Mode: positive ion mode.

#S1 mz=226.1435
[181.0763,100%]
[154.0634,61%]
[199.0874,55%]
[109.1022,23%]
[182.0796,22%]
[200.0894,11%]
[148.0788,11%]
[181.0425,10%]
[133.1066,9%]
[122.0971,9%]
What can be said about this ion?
Tentative composition C12H20NO3+. Much of the strong signal is not assigned to this ion. Elutes at 113 s.

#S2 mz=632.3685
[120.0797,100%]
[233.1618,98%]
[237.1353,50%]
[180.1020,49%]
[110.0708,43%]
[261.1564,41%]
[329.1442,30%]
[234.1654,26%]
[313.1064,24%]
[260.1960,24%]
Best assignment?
Small ions: 110.0708 C5H8N3+. Elutes at 139 s.

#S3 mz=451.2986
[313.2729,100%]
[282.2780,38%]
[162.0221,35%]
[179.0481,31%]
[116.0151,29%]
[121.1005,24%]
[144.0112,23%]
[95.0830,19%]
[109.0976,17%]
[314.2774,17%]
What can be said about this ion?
Small ions: 121.1005 C9H13+. Elutes at 215 s.

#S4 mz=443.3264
[188.0700,100%] (C11H10NO2+)
[146.0581,25%]
[135.1183,14%]
[159.0928,14%]
[189.0748,13%]
[149.0949,13%] (C10H13O+)
[176.9949,13%]
[165.0901,12%] (C10H13O2+)
[195.0018,12%]
[115.0560,10%]
Best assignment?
C27H43N2O3+; most likely C27H42N2O3 as [M+H]+. No structure assigned. Class: Carboxylic acids and derivatives. Elutes at 340 s.
Candidates for C27H42N2O3 [M+H]+, with the chance of each: 0.30 C16:0 N-Acyl Tryptophan, CCCCCCCCCCCCCCCC(=O)NC(Cc1c[nH]c2ccccc12)C(=O)O; 0.70 something else

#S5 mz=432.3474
[165.0908,100%] (C10H13O2+)
[166.0944,27%]
[137.0955,11%] (C9H13O+)
[120.0802,7%] (C8H10N+)
[167.0973,6%]
[205.1219,6%] (C13H17O2+)
[163.0737,5%] (C10H11O2+)
[109.1001,5%] (C8H13+)
[138.1014,4%]
[179.1071,3%]
What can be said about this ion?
Tentative composition C27H46NO3+. Elutes at 394 s.

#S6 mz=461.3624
[137.0591,100%] (C8H9O2+)
[173.0961,56%] (C12H13O+)
[187.1110,49%] (C13H15O+)
[205.1230,41%]
[159.1147,32%]
[383.3301,30%] (C27H43O+ (C2H6O3 lost))
[177.0918,27%]
[151.0746,27%] (C9H11O2+)
[401.3358,27%]
[201.1251,25%]
Which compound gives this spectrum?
Tentative composition C29H49O4+. Elutes at 427 s.

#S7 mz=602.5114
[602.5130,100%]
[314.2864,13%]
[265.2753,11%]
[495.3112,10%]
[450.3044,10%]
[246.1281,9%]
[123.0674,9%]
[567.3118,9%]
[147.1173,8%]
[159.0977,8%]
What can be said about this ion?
Tentative composition C38H68NO4+. A better scan would help confirm this. Elutes at 447 s.

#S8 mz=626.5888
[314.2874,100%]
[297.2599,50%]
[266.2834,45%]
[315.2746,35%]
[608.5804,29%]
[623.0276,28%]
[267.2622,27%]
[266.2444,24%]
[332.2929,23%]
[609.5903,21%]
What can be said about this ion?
Unknown. Elutes at 448 s.

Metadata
Sample origin: Mus musculus
Mass spectrometer: impact
Run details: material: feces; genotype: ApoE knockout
Title: ApoE-Knockout Mice Hypoxia Antibiotics
